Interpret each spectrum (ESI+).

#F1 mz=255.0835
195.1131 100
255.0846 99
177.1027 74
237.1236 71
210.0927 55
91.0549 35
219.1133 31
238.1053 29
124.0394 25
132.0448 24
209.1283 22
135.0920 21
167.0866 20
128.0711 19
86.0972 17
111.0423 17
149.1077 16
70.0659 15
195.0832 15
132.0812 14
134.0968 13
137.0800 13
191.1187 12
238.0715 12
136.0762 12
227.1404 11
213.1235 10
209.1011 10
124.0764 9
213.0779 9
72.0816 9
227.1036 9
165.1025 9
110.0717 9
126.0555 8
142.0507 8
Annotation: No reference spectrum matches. No confident formula. Small ions: 167.0866 C13H11+, 124.0394 C6H6NO2+, 91.0549 C7H7+. Often a marker: 91.0549 (benzyl or tropylium); isomers are possible. Observed at 410 s.

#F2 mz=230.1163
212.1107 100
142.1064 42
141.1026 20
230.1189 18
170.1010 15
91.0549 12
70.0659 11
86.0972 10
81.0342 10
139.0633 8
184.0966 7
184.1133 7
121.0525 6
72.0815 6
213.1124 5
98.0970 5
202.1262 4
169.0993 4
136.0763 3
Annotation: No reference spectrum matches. No confident formula. Small ions: 91.0549 C7H7+, 86.0972 C5H12N+, 81.0342 C5H5O+, 72.0815 C4H10N+, 70.0659 C4H8N+. Observed at 410 s.

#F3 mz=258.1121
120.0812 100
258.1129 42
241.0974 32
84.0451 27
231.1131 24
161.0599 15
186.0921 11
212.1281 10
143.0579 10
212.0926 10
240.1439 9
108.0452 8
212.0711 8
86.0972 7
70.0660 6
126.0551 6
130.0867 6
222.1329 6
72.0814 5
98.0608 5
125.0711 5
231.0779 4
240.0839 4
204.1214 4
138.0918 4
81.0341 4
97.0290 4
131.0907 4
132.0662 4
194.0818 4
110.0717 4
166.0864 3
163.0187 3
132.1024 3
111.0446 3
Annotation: Ion formula probably C15H16NO3+. Observed at 401 s.
Annotated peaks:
- 70.0660: C4H8N+
- 72.0814: C4H10N+
- 81.0341: C5H5O+
- 84.0451: C4H6NO+
- 98.0608: C5H8NO+
- 108.0452: C6H6NO+
- 120.0812: C8H10N+
- 126.0551: C6H8NO2+
- 138.0918: C8H12NO+
- 161.0599: C10H9O2+
- 186.0921: C12H12NO+
- 212.0711: C13H10NO2+
- 258.1129: precursor

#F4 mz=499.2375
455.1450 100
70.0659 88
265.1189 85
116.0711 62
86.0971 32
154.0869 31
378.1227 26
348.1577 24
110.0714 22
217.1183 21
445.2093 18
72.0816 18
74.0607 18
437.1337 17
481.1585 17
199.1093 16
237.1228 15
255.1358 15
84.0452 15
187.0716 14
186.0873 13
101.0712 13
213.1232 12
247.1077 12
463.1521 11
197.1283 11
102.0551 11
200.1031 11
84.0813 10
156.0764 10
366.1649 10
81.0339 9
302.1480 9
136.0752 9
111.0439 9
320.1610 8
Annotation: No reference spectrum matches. No confident formula. Small ions: 154.0869 C8H12NO2+, 116.0711 C5H10NO2+, 110.0714 C5H8N3+, 102.0551 C4H8NO2+, 101.0712 C4H9N2O+, 86.0971 C5H12N+, 84.0813 C5H10N+, 84.0452 C4H6NO+, 81.0339 C5H5O+, 74.0607 C3H8NO+, 70.0659 C4H8N+. Often a marker: 110.0714 (histidine immonium), 86.0971 (leucine or isoleucine immonium), 84.0452 (glutamate or glutamine fragment); isomers are possible. Observed at 407 s.

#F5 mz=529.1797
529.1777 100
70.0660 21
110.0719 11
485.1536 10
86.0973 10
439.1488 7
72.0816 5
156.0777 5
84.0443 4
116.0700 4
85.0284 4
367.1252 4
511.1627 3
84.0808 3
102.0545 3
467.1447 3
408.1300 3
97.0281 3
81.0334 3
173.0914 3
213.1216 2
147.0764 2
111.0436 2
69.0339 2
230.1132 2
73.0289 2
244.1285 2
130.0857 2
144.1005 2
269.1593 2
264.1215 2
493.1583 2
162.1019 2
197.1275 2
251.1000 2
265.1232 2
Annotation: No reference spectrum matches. No confident formula. Small ions: 156.0777 C6H10N3O2+, 110.0719 C5H8N3+, 86.0973 C5H12N+, 85.0284 C4H5O2+, 84.0808 C5H10N+, 84.0443 C4H6NO+, 81.0334 C5H5O+, 73.0289 C3H5O2+, 72.0816 C4H10N+, 69.0339 C4H5O+. Often a marker: 110.0719 (histidine immonium), 86.0973 (leucine or isoleucine immonium), 84.0443 (glutamate or glutamine fragment); isomers are possible. Observed at 403 s.

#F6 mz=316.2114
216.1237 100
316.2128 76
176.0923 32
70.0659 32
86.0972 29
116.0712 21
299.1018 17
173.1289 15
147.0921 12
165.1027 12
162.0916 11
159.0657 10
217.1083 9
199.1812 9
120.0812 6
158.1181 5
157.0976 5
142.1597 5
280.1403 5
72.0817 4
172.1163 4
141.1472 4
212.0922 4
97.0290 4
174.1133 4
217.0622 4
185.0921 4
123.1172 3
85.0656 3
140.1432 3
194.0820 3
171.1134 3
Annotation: C16H30NO5+; most likely C16H29NO5 as [M+H]+. No structure assigned. Observed at 403 s.
Candidates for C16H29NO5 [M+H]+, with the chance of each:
- COC(=O)CCC(=O)OCCN1C(C)(C)CC(O)CC1(C)C (0.45)
- C=C(CC(=O)OC)OOCCN1C(C)(C)CC(O)CC1(C)C (0.19)
- something else (0.36)
Annotated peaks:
- 70.0659: C4H8N+
- 72.0817: C4H10N+
- 86.0972: C5H12N+
- 116.0712: C5H10NO2+
- 120.0812: C8H10N+
- 142.1597: C9H20N+
- 158.1181: C8H16NO2+
- 159.0657: C7H11O4+
- 162.0916: C10H12NO+
- 176.0923: C7H14NO4+
- 216.1237: C10H18NO4+
- 217.1083: C10H17O5+
- 316.2128: precursor

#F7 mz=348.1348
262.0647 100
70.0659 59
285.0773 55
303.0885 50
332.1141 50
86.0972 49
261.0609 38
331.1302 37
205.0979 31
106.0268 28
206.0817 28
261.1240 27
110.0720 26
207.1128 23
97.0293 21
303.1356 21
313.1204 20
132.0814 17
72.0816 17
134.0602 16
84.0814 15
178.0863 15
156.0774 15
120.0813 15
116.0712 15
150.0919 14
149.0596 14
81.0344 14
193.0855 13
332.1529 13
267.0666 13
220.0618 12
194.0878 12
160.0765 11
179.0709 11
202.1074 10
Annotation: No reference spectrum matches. No confident formula. Small ions: 156.0774 C6H10N3O2+, 150.0919 C9H12NO+, 134.0602 C8H8NO+, 132.0814 C9H10N+, 120.0813 C8H10N+, 116.0712 C5H10NO2+, 110.0720 C5H8N3+, 97.0293 C5H5O2+, 86.0972 C5H12N+, 84.0814 C5H10N+, 72.0816 C4H10N+, 70.0659 C4H8N+. Often a marker: 110.0720 (histidine immonium), 86.0972 (leucine or isoleucine immonium), 84.0814 (lysine or pipecolate immonium); isomers are possible. Observed at 409 s.

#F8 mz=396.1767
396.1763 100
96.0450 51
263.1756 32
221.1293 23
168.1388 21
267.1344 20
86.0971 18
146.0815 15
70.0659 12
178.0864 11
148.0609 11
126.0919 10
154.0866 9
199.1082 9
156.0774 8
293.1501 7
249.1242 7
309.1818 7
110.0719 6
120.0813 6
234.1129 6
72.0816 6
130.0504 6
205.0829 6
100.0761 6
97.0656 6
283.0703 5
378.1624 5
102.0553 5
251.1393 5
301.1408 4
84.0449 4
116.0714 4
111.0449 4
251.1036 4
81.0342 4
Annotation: Ion formula probably C18H26N3O7+. Observed at 405 s.
Annotated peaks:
- 70.0659: C4H8N+
- 72.0816: C4H10N+
- 81.0342: C5H5O+
- 84.0449: C4H6NO+
- 86.0971: C5H12N+
- 96.0450: C5H6NO+
- 97.0656: C6H9O+
- 100.0761: C5H10NO+
- 102.0553: C4H8NO2+
- 110.0719: C5H8N3+
- 111.0449: C6H7O2+
- 116.0714: C5H10NO2+
- 120.0813: C8H10N+
- 126.0919: C7H12NO+
- 130.0504: C5H8NO3+
- 146.0815: C6H12NO3+
- 148.0609: C5H10NO4+
- 154.0866: C8H12NO2+
- 156.0774: C6H10N3O2+
- 168.1388: C10H18NO+
- 178.0864: C10H12NO2+
- 199.1082: C9H15N2O3+
- 205.0829: C7H13N2O5+
- 221.1293: C12H17N2O2+
- 234.1129: C13H16NO3+
- 249.1242: C13H17N2O3+
- 251.1036: C12H15N2O4+
- 251.1393: C13H19N2O3+
- 263.1756: C15H23N2O2+
- 267.1344: C13H19N2O4+
- 283.0703: C12H13NO7+•
- 293.1501: C15H21N2O4+
- 301.1408: C13H21N2O6+
- 309.1818: C16H25N2O4+
- 396.1763: precursor

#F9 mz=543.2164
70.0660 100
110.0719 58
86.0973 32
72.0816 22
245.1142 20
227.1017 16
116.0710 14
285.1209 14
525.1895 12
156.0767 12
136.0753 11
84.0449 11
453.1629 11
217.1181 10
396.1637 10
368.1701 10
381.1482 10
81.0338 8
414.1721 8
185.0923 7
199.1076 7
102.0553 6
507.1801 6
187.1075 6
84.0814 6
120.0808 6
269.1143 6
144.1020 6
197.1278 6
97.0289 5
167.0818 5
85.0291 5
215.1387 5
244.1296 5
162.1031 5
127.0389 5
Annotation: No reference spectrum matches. No confident formula. Small ions: 167.0818 C8H11N2O2+, 120.0808 C8H10N+, 116.0710 C5H10NO2+, 110.0719 C5H8N3+, 102.0553 C4H8NO2+, 97.0289 C5H5O2+, 86.0973 C5H12N+, 85.0291 C4H5O2+, 84.0814 C5H10N+, 84.0449 C4H6NO+, 81.0338 C5H5O+, 70.0660 C4H8N+. Often a marker: 110.0719 (histidine immonium), 86.0973 (leucine or isoleucine immonium), 70.0660 (proline immonium); isomers are possible. Observed at 414 s.

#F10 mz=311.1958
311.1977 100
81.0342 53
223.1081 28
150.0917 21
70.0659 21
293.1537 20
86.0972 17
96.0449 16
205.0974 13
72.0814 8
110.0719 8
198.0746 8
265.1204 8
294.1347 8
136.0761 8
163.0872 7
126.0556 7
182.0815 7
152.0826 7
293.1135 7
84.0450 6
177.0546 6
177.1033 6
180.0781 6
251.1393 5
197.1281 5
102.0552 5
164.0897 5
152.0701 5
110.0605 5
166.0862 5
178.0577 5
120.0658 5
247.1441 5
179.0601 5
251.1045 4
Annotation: Ion formula probably C16H27N2O4+. This spectrum alone may not be enough to confirm it. Observed at 405 s.
Annotated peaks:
- 70.0659: C4H8N+
- 72.0814: C4H10N+
- 81.0342: C5H5O+
- 84.0450: C4H6NO+
- 86.0972: C5H12N+
- 96.0449: C5H6NO+
- 102.0552: C4H8NO2+
- 110.0605: C6H8NO+
- 120.0658: C4H10NO3+
- 126.0556: C6H8NO2+
- 136.0761: C8H10NO+
- 150.0917: C9H12NO+
- 163.0872: C9H11N2O+
- 166.0862: C9H12NO2+
- 177.1033: C10H13N2O+
- 180.0781: C10H12O3+•
- 182.0815: C9H12NO3+
- 223.1081: C11H15N2O3+
- 251.1393: C13H19N2O3+
- 311.1977: precursor

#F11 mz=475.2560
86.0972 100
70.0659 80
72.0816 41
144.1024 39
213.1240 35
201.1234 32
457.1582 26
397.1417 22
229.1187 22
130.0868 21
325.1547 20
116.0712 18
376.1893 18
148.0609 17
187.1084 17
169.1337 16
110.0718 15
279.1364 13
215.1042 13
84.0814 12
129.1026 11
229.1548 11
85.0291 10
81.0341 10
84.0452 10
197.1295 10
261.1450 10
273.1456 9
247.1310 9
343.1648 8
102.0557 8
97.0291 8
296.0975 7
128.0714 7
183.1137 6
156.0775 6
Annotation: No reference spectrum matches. No confident formula. Small ions: 156.0775 C6H10N3O2+, 148.0609 C5H10NO4+, 144.1024 C7H14NO2+, 130.0868 C6H12NO2+, 129.1026 C6H13N2O+, 128.0714 C6H10NO2+, 116.0712 C5H10NO2+, 110.0718 C5H8N3+, 102.0557 C4H8NO2+, 97.0291 C5H5O2+, 86.0972 C5H12N+, 85.0291 C4H5O2+, 84.0814 C5H10N+, 84.0452 C4H6NO+, 81.0341 C5H5O+, 72.0816 C4H10N+, 70.0659 C4H8N+. Often a marker: 110.0718 (histidine immonium), 86.0972 (leucine or isoleucine immonium), 70.0659 (proline immonium); isomers are possible. Observed at 412 s.

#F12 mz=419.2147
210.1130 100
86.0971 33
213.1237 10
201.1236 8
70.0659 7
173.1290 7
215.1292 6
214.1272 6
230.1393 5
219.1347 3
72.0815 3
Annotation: The ion at 210.1130 would be the monomer if this is a proton-bound dimer. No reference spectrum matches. No confident formula. Small ions: 173.1290 C8H17N2O2+, 86.0971 C5H12N+, 70.0659 C4H8N+. Often a marker: 86.0971 (leucine or isoleucine immonium); isomers are possible. Observed at 411 s.

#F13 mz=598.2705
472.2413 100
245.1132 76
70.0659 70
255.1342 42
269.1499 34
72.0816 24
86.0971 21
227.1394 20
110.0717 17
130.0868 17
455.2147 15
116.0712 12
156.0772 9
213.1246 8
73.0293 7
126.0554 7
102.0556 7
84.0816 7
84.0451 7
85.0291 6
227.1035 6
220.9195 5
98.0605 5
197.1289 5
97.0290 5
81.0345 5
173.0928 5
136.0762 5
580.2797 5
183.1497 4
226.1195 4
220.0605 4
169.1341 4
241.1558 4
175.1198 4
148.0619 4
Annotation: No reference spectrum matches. No confident formula. Small ions: 156.0772 C6H10N3O2+, 130.0868 C6H12NO2+, 126.0554 C6H8NO2+, 116.0712 C5H10NO2+, 110.0717 C5H8N3+, 102.0556 C4H8NO2+, 98.0605 C5H8NO+, 97.0290 C5H5O2+, 86.0971 C5H12N+, 85.0291 C4H5O2+, 84.0816 C5H10N+, 84.0451 C4H6NO+, 72.0816 C4H10N+, 70.0659 C4H8N+. Often a marker: 110.0717 (histidine immonium), 86.0971 (leucine or isoleucine immonium), 70.0659 (proline immonium); isomers are possible. Observed at 411 s.

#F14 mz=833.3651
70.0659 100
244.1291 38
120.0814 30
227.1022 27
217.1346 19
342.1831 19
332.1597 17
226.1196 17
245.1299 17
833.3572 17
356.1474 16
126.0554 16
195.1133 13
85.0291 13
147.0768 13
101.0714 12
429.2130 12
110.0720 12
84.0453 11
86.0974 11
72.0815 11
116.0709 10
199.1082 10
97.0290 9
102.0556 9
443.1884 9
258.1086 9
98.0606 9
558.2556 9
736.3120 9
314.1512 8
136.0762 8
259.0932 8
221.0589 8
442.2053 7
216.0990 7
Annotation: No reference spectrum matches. No confident formula. Small ions: 147.0768 C5H11N2O3+, 136.0762 C8H10NO+, 126.0554 C6H8NO2+, 120.0814 C8H10N+, 116.0709 C5H10NO2+, 110.0720 C5H8N3+, 102.0556 C4H8NO2+, 101.0714 C4H9N2O+, 98.0606 C5H8NO+, 97.0290 C5H5O2+, 85.0291 C4H5O2+, 84.0453 C4H6NO+, 72.0815 C4H10N+, 70.0659 C4H8N+. Often a marker: 120.0814 (phenylalanine immonium), 70.0659 (proline immonium); isomers are possible. Observed at 413 s.

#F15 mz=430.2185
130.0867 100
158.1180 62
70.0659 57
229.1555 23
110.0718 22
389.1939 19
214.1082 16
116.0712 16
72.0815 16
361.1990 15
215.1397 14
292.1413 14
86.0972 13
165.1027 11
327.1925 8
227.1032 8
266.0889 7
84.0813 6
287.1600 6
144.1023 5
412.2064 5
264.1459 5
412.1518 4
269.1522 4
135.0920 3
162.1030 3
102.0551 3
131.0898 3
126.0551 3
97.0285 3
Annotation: Ion formula probably C19H32N3O8+. Observed at 399 s.
Annotated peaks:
- 70.0659: C4H8N+
- 72.0815: C4H10N+
- 84.0813: C5H10N+
- 86.0972: C5H12N+
- 110.0718: C5H8N3+
- 116.0712: C5H10NO2+
- 130.0867: C6H12NO2+
- 144.1023: C7H14NO2+
- 158.1180: C8H16NO2+
- 165.1027: C9H13N2O+
- 214.1082: C10H16NO4+
- 215.1397: C10H19N2O3+
- 227.1032: C10H15N2O4+
- 229.1555: C11H21N2O3+
- 264.1459: C11H22NO6+
- 266.0889: C9H16NO8+
- 292.1413: C12H22NO7+
- 327.1925: C16H27N2O5+
- 361.1990: C16H29N2O7+
- 389.1939: C17H29N2O8+

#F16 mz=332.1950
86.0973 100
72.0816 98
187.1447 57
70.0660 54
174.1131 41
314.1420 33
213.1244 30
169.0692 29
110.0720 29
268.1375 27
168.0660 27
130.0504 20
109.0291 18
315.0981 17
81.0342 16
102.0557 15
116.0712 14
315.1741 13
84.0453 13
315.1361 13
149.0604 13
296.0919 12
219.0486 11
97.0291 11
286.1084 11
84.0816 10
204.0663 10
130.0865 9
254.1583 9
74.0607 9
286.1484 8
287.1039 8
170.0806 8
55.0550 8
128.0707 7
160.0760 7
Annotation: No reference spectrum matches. No confident formula. Small ions: 174.1131 C8H16NO3+, 168.0660 C8H10NO3+, 130.0865 C6H12NO2+, 130.0504 C5H8NO3+, 128.0707 C6H10NO2+, 116.0712 C5H10NO2+, 110.0720 C5H8N3+, 109.0291 C6H5O2+, 102.0557 C4H8NO2+, 97.0291 C5H5O2+, 86.0973 C5H12N+, 84.0816 C5H10N+, 81.0342 C5H5O+, 74.0607 C3H8NO+, 72.0816 C4H10N+. Often a marker: 110.0720 (histidine immonium), 86.0973 (leucine or isoleucine immonium); isomers are possible. Observed at 414 s.

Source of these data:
Source given for the study: cereal vinegar sediment (food)
Mass spectrometer: Q Exactive HF-X
Material: cereal vinegar sediment
Method: positive mode, HSS T3, Q Exactive HF-X
Extract: 80% methanol
Study: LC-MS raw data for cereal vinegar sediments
